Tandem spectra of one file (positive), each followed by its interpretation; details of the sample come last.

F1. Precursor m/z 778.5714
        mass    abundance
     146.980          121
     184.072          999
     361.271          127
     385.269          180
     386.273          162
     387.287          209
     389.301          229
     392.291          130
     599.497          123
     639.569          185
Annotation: Ion formula probably C45H81NO7P+. Class: Glycerophospholipids. (p = 0.79). Elutes at 14.1 min.
Peak assignments: 639.569 C43H75O3+ loss of C2H6NO4P; 392.291 C20H43NO4P+; 387.287 C25H39O3+; 385.269 C18H42O6P+; 361.271 C23H37O3+

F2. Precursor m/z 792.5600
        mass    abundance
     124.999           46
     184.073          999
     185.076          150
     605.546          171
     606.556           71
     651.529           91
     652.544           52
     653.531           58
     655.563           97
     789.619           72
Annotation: Probably PE 40:6, C45H78NO8P, as [M+H]+. (p = 0.89). Elutes at 14.2 min.
Peak assignments: 655.563 C43H75O4+ loss of C2H4NO4P; 652.544 C39H75NO4P+ loss of C6H4O4; 605.546 C39H73O4+ loss of C6H6NO4P; 124.999 C2H6O4P+

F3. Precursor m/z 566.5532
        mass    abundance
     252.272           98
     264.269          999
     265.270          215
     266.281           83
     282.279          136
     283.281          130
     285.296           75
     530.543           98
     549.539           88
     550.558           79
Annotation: Tentatively the lipid Cer 36:1;O2 (C36H71NO3, [M+H]+). (p = 0.66). Elutes at 14.3 min.
Peak assignments: 282.279 C18H36NO+; 264.269 C18H34N+

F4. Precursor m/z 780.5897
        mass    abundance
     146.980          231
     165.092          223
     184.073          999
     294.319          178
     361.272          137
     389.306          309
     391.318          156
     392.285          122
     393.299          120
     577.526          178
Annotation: Ion formula probably C45H83NO7P+. Class: Glycerophospholipids. (p = 0.77). Elutes at 14.4 min.
Peak assignments: 577.526 C34H74O4P+; 393.299 C24H41O4+; 391.318 C25H43O3+; 389.306 C25H41O3+; 361.272 C23H37O3+; 165.092 C10H13O2+

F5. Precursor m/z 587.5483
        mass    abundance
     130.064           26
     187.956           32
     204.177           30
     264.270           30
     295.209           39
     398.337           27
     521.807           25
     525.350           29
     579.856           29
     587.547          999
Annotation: Ion formula probably C36H72N2NaO2+. Another ion of the same compound would help confirm this. Elutes at 14.4 min.

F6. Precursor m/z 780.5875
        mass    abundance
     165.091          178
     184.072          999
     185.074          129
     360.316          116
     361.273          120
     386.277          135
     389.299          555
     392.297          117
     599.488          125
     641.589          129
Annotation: Likely formula C45H82NO7P ([M+H]+, ion C45H83NO7P+). (p = 0.76). Elutes at 14.4 min.
Peak assignments: 641.589 C43H77O3+ loss of C2H6NO4P; 361.273 C23H37O3+; 165.091 C10H13O2+

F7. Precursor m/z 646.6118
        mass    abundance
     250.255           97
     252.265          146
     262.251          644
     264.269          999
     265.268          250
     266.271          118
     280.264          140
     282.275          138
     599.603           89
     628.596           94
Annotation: Likely formula C42H79NO3 ([M+H]+, ion C42H80NO3+). Class: Sphingolipids. (p = 0.87). Elutes at 14.6 min.
Peak assignments: 280.264 C18H34NO+; 264.269 C18H34N+; 262.251 C18H32N+

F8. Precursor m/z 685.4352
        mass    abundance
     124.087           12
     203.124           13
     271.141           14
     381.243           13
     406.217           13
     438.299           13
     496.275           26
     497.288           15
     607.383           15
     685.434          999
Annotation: Ion formula C42H63NaO4P+; adduct and structure open. Another ion of the same compound would help confirm this. Elutes at 14.7 min.

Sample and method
Source: Mus musculus
Instrument: maXis
Preparation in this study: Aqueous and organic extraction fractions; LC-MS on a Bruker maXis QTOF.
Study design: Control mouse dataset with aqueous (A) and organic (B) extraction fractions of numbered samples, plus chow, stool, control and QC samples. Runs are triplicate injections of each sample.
Extract: aqueous
Data set: Mouse dataset
Repository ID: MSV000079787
